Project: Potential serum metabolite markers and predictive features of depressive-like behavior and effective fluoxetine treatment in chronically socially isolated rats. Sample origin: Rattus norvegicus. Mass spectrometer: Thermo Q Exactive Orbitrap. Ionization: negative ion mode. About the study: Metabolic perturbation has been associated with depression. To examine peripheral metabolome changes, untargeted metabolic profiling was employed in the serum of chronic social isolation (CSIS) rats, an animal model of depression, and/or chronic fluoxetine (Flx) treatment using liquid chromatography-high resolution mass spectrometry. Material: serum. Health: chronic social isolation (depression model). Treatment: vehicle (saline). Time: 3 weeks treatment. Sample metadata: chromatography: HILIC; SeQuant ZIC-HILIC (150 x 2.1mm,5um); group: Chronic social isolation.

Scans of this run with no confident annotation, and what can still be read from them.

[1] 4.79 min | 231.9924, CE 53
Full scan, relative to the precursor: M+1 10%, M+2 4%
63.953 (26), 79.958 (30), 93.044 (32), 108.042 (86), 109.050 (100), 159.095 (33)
The ion is C7H6NO6S-. This scan alone may not settle the call. Much of the strong signal is not assigned to this ion.

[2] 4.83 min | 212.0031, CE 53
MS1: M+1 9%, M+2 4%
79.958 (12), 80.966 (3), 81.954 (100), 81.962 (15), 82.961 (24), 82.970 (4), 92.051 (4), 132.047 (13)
Reads as inorganic or metal-containing ion. Confidence 0.80.

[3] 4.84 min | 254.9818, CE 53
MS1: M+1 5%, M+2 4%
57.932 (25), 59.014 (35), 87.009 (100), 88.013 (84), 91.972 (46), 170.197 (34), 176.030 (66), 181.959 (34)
The ion is C6H7O9S-. This scan alone may not settle the call. Much of the strong signal is not assigned to this ion.

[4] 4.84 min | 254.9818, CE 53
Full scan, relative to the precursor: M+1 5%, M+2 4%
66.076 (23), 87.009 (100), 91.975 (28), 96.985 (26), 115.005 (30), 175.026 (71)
C6H7O9S-; most likely C6H8O9S as [M-H]-. No structure assigned. This scan alone may not settle the call. Confidence 0.90.
Candidates for C6H8O9S [M-H]-, with the chance of each: ascorbic acid 2-sulfate, O=C1OC(C(O)CO)C(O)=C1OS(=O)(=O)O, p=0.27; Ascorbic acid 3-sulfate, O=C1OC(C(O)CO)C(OS(=O)(=O)O)=C1O, p=0.18; other, p=0.55
Peaks: m/z 175.026 C6H7O6-; m/z 87.009 C3H3O3-

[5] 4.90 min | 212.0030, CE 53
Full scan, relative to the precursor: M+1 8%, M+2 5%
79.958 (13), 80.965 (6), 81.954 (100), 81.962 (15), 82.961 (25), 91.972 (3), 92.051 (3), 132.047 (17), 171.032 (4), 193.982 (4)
Reads as inorganic or metal-containing ion. Confidence 0.80.

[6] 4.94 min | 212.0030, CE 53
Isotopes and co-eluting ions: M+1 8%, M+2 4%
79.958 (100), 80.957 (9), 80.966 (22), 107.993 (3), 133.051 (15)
Reads as inorganic or metal-containing ion. Confidence 0.80.

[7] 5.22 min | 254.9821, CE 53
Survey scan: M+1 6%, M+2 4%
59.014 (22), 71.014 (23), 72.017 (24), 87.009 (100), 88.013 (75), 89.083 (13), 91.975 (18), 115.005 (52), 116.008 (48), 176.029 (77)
Tentative composition C6H7O9S-. Much of the strong signal is not assigned to this ion.

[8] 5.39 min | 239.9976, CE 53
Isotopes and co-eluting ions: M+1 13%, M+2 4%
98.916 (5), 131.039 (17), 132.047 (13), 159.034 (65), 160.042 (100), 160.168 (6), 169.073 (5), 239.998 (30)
Tentative composition C9H6NO5S-. Confidence 0.81.
Peaks: m/z 239.998 C9H6NO5S- precursor; m/z 160.042 C9H6NO2-; m/z 159.034 C9H5NO2-•; m/z 132.047 C8H6NO-; m/z 131.039 C8H5NO-•

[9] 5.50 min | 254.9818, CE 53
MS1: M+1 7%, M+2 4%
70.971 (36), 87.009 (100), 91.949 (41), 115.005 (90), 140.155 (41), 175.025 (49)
The ion is C6H7O9S-. This scan alone may not settle the call.

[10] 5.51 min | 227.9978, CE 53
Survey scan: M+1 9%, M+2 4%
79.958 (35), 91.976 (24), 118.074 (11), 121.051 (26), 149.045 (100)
Tentative composition C8H6NO5S-. This scan alone may not settle the call. Much of the strong signal is not assigned to this ion.

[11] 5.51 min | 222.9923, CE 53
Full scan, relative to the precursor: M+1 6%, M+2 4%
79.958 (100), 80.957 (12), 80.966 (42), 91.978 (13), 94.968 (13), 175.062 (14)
Reads as inorganic or metal-containing ion. Confidence 0.80.

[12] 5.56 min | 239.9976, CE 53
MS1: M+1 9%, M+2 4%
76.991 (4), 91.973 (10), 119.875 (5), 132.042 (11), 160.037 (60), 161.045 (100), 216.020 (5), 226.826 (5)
Tentative composition C9H6NO5S-. This scan alone may not settle the call. Much of the strong signal is not assigned to this ion.

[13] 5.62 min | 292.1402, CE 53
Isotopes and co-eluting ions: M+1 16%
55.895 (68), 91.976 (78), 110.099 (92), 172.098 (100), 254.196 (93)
Tentative composition C12H22NO7-. This scan alone may not settle the call. Confidence 0.82.
Peaks: m/z 172.098 C8H14NO3-; m/z 110.099 C7H12N-

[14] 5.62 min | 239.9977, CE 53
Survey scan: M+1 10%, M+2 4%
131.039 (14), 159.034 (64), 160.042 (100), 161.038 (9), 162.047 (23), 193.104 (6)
Tentative composition C9H6NO5S-. Confidence 0.81.
Peaks: m/z 160.042 C9H6NO2-; m/z 159.034 C9H5NO2-•

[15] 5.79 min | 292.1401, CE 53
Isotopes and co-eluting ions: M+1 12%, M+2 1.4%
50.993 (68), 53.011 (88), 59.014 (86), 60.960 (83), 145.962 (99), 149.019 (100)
Tentative composition C12H22NO7-. This scan alone may not settle the call. Much of the strong signal is not assigned to this ion.

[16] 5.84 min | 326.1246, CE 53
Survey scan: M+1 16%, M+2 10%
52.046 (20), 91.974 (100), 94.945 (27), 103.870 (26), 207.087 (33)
Tentative composition C15H20NO7-. This scan alone may not settle the call.

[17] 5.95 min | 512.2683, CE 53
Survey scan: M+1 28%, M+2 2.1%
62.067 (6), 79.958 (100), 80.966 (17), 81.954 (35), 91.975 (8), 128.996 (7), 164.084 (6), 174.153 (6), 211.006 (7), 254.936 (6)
C26H42NO7S-; most likely C26H43NO7S as [M-H]-. No structure assigned. Confidence 0.87.
Candidates for C26H43NO7S [M-H]-, with the chance of each: CC(C=CC(=O)NCCS(=O)(=O)O)C1CCC2C3C(O)C(O)C4CC(O)CCC4(C)C3CCC12C, p=0.15; CC(CCC(=O)NCCS(=O)(=O)O)C1CCC2C3C(O)C=C4CC(O)CCC4(C)C3CC(O)C12C (in silico), p=0.03; other, p=0.82
Peaks: m/z 80.966 HO3S-

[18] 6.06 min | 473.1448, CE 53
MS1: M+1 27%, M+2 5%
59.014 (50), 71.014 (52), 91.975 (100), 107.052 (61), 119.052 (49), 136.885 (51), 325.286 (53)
Tentative composition C24H25O10-. This scan alone may not settle the call. Much of the strong signal is not assigned to this ion.

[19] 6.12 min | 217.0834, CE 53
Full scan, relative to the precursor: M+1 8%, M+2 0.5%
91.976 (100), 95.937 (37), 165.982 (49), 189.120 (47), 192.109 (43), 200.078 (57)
Tentative composition C8H13N2O5-. This scan alone may not settle the call. Much of the strong signal is not assigned to this ion.

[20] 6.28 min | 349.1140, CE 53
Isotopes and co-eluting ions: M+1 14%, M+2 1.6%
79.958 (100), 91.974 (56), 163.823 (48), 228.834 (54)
Tentative composition C14H21O10-. This scan alone may not settle the call. Much of the strong signal is not assigned to this ion.

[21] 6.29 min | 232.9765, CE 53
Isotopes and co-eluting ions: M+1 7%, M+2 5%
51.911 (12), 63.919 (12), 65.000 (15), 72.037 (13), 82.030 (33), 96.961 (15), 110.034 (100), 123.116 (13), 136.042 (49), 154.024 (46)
The ion is C7H5O7S-. This scan alone may not settle the call. Much of the strong signal is not assigned to this ion.

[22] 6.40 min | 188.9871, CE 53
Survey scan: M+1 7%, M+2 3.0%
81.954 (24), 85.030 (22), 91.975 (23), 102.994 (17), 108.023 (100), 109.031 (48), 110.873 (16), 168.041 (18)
Losses from the precursor: SO3 to 109.031. No confident formula. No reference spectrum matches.

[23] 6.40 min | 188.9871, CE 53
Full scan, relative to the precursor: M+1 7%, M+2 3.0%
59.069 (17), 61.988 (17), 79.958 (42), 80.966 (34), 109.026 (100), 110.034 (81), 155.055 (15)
Tentative composition C6H5O5S-. Much of the strong signal is not assigned to this ion.

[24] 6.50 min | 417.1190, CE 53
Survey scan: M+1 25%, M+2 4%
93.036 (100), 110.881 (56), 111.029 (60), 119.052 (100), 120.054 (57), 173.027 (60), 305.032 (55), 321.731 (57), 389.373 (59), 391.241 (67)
The ion is C21H21O9-. This scan alone may not settle the call. Much of the strong signal is not assigned to this ion.

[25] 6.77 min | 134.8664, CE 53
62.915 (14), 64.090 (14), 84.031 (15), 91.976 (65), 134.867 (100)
Reads as inorganic or metal-containing ion. Confidence 0.65.

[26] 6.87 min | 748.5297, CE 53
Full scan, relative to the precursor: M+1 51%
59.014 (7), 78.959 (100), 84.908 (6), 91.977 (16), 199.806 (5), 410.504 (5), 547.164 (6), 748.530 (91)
Formula candidates: C43H75NO7P-, score 0.32. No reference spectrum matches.

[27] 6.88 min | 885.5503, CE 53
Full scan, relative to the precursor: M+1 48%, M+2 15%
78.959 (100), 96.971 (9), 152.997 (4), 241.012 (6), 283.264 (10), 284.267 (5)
Probably PI 38:4, C47H83O13P, as [M-H]-. Confidence 0.82.
Peaks: m/z 241.012 C6H10O8P-; m/z 96.971 H2O4P-; m/z 78.959 O3P-

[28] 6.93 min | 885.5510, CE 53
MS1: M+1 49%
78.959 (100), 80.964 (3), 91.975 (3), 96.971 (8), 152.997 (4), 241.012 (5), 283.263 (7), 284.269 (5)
Probably PI 38:4, C47H83O13P, as [M-H]-. Confidence 0.82.
Peaks: m/z 241.012 C6H10O8P-; m/z 152.997 C3H6O5P-; m/z 96.971 H2O4P-; m/z 78.959 O3P-

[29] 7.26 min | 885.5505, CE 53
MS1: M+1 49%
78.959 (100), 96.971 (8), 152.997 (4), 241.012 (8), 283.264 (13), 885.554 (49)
Probably PI 38:4, C47H83O13P, as [M-H]-. Confidence 0.81.
Peaks: m/z 885.554 C47H82O13P- precursor; m/z 283.264 C18H35O2-; m/z 241.012 C6H10O8P-; m/z 152.997 C3H6O5P-; m/z 96.971 H2O4P-; m/z 78.959 O3P-

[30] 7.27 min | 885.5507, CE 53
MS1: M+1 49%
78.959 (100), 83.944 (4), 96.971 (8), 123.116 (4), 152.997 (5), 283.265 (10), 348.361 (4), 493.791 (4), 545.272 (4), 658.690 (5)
Probably PI 38:4, C47H83O13P, as [M-H]-. Confidence 0.80.
Peaks: m/z 283.265 C18H35O2-; m/z 152.997 C3H6O5P-; m/z 96.971 H2O4P-; m/z 78.959 O3P-

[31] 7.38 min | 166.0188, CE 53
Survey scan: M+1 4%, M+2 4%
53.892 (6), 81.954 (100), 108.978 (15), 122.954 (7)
Reads as inorganic or metal-containing ion. This scan alone may not settle the call. Confidence 0.78.

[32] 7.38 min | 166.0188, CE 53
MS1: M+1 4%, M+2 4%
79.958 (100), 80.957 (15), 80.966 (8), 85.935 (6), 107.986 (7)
Reads as inorganic or metal-containing ion. Confidence 0.80.

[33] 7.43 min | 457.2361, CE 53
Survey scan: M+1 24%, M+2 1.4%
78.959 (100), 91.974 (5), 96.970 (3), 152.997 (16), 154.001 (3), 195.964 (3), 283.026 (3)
A weak lead: LPA 20:4, C23H39O7P, [M-H]-. This scan alone may not settle the call. Confidence 0.56.
Peaks: m/z 152.997 C3H6O5P-; m/z 78.959 O3P-

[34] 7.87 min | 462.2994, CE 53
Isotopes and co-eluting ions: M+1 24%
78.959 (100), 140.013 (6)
Probably LPE O-18:2, C23H46NO6P, as [M-H]-. Confidence 0.79.
Peaks: m/z 140.013 C2H7NO4P-; m/z 78.959 O3P-
